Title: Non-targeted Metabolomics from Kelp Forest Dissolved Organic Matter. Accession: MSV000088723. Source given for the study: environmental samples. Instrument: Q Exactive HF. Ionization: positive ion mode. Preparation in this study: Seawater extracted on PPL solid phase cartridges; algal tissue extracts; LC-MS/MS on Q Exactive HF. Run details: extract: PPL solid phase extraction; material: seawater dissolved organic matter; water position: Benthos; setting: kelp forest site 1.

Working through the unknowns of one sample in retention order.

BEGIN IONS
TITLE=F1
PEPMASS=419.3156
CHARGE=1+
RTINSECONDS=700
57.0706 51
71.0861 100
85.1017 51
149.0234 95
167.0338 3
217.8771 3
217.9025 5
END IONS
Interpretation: C26H43O4+; most likely C26H42O4 as [M+H]+. No structure assigned. Confidence 0.98.
Annotated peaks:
- 57.0706: C4H9+
- 71.0861: C5H11+
- 85.1017: C6H13+
- 149.0234: C8H5O3+
Candidates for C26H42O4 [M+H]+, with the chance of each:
- Diisononyl phthalate, CC(C)CCCCCCOC(=O)c1ccccc1C(=O)OCCCCCCC(C)C 0.30
- Bis(3,5,5-trimethylhexyl) phthalate, CC(CCOC(=O)c1ccccc1C(=O)OCCC(C)CC(C)(C)C)CC(C)(C)C 0.05
- bis(2,4-dimethylheptyl) benzene-1,2-dicarboxylate, CCCC(C)CC(C)COC(=O)c1ccccc1C(=O)OCC(C)CC(C)CCC 0.03
- none of these 0.62

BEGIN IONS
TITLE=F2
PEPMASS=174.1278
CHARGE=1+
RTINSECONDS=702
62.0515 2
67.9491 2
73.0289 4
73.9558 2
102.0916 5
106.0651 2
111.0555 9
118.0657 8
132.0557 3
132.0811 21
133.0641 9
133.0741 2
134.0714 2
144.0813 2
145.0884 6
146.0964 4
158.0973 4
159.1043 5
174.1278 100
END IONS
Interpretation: Likely 2,2,4-Trimethyl-1,2-dihydroquinoline, CC1=CC(C)(C)Nc2ccccc21 (C12H15N, [M+H]+). Likely class: Quinolines and derivatives. Confidence 0.83.
Annotated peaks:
- 106.0651: C7H8N+ (C5H8 lost)
- 118.0657: C8H8N+ (C4H8 lost)
- 132.0811: C9H10N+ (C3H6 lost)
- 144.0813: C10H10N+ (C2H6 lost)
- 145.0884: C10H11N+•
- 146.0964: C10H12N+ (C2H4 lost)
- 158.0973: C11H12N+ (CH4 lost)
- 159.1043: C11H13N+•
- 174.1278: C12H16N+ (precursor)
Candidates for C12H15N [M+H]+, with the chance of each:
- 2,2,4-Trimethyl-1,2-dihydroquinoline, CC1=CC(C)(C)Nc2ccccc21 0.83
- none of these 0.17

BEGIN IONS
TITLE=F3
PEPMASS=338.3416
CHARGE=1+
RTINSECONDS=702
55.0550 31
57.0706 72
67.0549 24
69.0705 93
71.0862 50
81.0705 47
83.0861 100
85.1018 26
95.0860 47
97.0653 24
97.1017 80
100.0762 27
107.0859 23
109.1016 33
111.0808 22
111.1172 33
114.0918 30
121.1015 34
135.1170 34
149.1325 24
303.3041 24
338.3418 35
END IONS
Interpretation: C22H44NO+; most likely C22H43NO as [M+H]+. No structure assigned. Likely class: Fatty Acyls. Confidence 0.94.
Annotated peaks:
- 55.0550: C4H7+
- 57.0706: C4H9+
- 67.0549: C5H7+
- 69.0705: C5H9+
- 71.0862: C5H11+
- 81.0705: C6H9+
- 83.0861: C6H11+
- 85.1018: C6H13+
- 95.0860: C7H11+
- 97.0653: C6H9O+
- 97.1017: C7H13+
- 100.0762: C5H10NO+
- 107.0859: C8H11+
- 109.1016: C8H13+
- 111.0808: C7H11O+
- 111.1172: C8H15+
- 114.0918: C6H12NO+
- 121.1015: C9H13+
- 135.1170: C10H15+
- 149.1325: C11H17+
- 338.3418: C22H44NO+ (precursor)

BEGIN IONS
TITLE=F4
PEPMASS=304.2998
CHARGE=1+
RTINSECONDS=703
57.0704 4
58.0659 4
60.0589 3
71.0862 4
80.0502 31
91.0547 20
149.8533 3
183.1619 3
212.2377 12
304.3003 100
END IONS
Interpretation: [M]+ of C21H38N; a weak lead is Benzododecinium, CCCCCCCCCCCC[N+](C)(C)Cc1ccccc1 or something close to it. Confidence 0.70.
Annotated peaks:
- 57.0704: C4H9+
- 58.0659: C3H8N+
- 71.0862: C5H11+
- 80.0502: C5H6N+
- 91.0547: C7H7+
- 212.2377: C14H30N+ (C7H8 lost)
- 304.3003: C21H38N+ (precursor)
Candidates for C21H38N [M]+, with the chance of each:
- Benzododecinium, CCCCCCCCCCCC[N+](C)(C)Cc1ccccc1 0.70
- Cetylpyridinium, CCCCCCCCCCCCCCCC[n+]1ccccc1 0.06
- none of these 0.24

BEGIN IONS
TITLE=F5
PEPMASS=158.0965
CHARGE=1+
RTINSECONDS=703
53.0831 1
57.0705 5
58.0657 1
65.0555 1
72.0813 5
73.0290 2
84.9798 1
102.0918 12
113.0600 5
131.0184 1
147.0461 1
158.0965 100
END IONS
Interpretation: Ion formula probably C11H12N+. May be an in-source fragment.

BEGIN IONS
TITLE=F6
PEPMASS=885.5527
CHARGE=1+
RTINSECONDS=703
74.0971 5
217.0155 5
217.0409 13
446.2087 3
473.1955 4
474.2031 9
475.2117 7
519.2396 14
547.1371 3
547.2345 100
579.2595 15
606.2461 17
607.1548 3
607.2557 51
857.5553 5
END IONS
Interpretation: [M+H]+ of C55H72N4O6; a weak lead is Pheophytin-b, C=Cc1c(C)c2cc3nc(c4c5[nH]c(cc6nc(cc1[nH]2)C(C=O)=C6CC)c(C)c5C(=O)C4C(=O)OC)C(CCC(=O)OCC=C(C)CCCC(C)CCCC(C)CCCC(C)C)C3C or something close to it. Likely class: Tetrapyrroles and derivatives. Confidence 0.64.
Annotated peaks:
- 74.0971: C4H12N+
- 474.2031: C27H28N3O5+
- 475.2117: C29H31O6+
- 519.2396: C32H31N4O3+
- 547.2345: C33H31N4O4+
- 607.2557: C35H35N4O6+
Candidates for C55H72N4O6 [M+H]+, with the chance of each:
- Pheophytin-b, C=Cc1c(C)c2cc3nc(c4c5[nH]c(cc6nc(cc1[nH]2)C(C=O)=C6CC)c(C)c5C(=O)C4C(=O)OC)C(CCC(=O)OCC=C(C)CCCC(C)CCCC(C)CCCC(C)C)C3C 0.64
- none of these 0.36

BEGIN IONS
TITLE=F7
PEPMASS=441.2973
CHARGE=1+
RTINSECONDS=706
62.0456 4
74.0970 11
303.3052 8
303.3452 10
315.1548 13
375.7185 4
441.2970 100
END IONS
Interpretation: The ion is C26H42NaO4+. This scan alone may not settle the call.

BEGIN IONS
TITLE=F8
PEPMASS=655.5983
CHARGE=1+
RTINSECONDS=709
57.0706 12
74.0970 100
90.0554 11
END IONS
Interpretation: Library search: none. Tentative formulas, best first: C39H79N2O5+ (58% of fragment height). Small ions: 90.0554 C3H8NO2+, 74.0970 C4H12N+.

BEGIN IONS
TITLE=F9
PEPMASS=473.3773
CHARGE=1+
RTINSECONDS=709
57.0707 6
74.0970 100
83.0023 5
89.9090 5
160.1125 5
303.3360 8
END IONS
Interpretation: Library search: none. Tentative formulas, best first: C26H53N2O3S+ (56% of fragment height). Small ions: 74.0970 C4H12N+.

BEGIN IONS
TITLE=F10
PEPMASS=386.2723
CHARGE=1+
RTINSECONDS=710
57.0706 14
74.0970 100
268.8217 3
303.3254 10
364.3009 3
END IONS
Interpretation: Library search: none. Tentative formulas, best first: C21H40NO3S+ (39% of fragment height). The first would be C21H39NO3S as [M+H]+. Assuming C21H40NO3S+: fragment formulas: 74.0970 C4H12N+, 57.0706 C4H9+.

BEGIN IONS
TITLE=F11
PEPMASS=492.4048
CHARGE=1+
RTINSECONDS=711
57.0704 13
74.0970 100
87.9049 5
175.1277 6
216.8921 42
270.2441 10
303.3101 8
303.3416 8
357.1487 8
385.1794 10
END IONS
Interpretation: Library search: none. No formula scored well. Small ions: 74.0970 C4H12N+, 57.0704 C4H9+.

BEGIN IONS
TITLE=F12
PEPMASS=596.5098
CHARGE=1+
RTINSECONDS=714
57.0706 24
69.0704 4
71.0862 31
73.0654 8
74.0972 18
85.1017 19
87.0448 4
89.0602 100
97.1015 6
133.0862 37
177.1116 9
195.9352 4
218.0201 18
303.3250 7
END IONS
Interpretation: C32H70NO8+; most likely C32H66O8 as [M+NH4]+. No structure assigned. Confidence 0.84.
Annotated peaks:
- 57.0706: C4H9+
- 71.0862: C5H11+
- 73.0654: C4H9O+
- 85.1017: C6H13+
- 97.1015: C7H13+
Candidates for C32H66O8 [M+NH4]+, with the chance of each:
- CCCCCCCCCCCCCCCCCCOCCOCCOCCOCCOCCOCCOCCO 0.49
- none of these 0.51

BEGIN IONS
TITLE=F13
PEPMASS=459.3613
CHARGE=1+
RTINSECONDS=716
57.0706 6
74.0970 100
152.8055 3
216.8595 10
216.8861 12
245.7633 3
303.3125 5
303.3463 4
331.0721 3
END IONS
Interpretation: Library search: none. Tentative formulas, best first: C25H51N2O3S+ (33% of fragment height). Small ions: 74.0970 C4H12N+.

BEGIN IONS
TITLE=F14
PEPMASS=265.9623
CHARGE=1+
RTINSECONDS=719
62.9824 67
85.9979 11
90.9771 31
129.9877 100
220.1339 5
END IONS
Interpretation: Likely inorganic or metal-containing ion. Confidence 0.80.

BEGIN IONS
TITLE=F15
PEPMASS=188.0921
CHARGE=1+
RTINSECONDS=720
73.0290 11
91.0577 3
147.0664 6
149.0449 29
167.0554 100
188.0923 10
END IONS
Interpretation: Likely siloxane background ion. Confidence 0.95.

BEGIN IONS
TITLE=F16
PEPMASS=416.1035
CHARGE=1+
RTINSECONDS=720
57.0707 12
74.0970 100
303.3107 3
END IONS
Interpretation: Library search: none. Tentative formulas, best first: C13H22NO14+ (58% of fragment height). Small ions: 74.0970 C4H12N+.

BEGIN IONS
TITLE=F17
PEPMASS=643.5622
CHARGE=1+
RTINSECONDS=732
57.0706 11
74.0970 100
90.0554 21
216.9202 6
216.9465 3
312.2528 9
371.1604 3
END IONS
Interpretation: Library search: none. Tentative formulas, best first: C37H75N2O6+ (50% of fragment height). Small ions: 90.0554 C3H8NO2+, 74.0970 C4H12N+.

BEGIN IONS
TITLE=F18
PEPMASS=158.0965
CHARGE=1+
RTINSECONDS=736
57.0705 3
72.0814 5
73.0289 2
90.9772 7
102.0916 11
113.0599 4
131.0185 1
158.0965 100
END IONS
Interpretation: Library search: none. No formula scored well.

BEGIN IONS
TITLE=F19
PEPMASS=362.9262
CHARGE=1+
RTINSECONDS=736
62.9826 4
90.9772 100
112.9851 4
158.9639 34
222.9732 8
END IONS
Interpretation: Likely inorganic or metal-containing ion. Confidence 0.65.

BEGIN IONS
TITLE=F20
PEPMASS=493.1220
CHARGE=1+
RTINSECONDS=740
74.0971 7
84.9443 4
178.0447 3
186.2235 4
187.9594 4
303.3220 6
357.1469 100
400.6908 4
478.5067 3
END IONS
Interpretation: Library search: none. Tentative formulas, best first: C23H22N2NaO9+ (45% of fragment height).

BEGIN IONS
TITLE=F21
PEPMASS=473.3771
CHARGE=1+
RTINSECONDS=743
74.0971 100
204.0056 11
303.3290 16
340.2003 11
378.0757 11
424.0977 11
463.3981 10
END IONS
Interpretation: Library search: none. Tentative formulas, best first: C26H53N2O3S+ (33% of fragment height). Small ions: 74.0971 C4H12N+.

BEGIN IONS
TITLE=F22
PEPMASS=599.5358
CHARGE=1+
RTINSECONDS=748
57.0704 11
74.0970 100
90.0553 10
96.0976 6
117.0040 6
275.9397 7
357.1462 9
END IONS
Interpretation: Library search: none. Tentative formulas, best first: C35H71N2O5+ (61% of fragment height). Small ions: 90.0553 C3H8NO2+, 74.0970 C4H12N+, 57.0704 C4H9+.
